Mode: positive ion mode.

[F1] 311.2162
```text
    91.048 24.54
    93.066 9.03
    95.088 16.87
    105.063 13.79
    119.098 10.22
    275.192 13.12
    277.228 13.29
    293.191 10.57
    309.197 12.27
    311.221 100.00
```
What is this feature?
Neutral losses: H2S to 277.228, 2 H2O to 275.192. No formula scored well. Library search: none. tR 16.7 min.

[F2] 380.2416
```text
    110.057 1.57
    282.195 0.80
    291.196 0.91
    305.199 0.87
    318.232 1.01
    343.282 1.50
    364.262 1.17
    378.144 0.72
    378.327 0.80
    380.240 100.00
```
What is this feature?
Ion formula C19H35NNaO5+; adduct and structure open. Another ion of the same compound would help confirm this. tR 16.8 min.

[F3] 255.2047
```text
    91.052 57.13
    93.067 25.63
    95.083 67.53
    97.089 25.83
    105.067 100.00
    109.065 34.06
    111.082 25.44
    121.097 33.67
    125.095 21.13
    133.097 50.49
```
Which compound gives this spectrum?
No formula scored well. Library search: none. tR 16.8 min.

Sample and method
Sample origin: Bacteria (unidentified marine isolate)
Mass spectrometer: micrOTOF-Q II
Medium: A1 liquid medium
Insecticidal activity class: C
Material: bacterial culture extract
Extract: ethyl acetate
Method: C18 reverse phase, ESI positive, micrOTOF-Q II
Study: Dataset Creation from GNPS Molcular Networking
Keywords: Marine, Bacteria
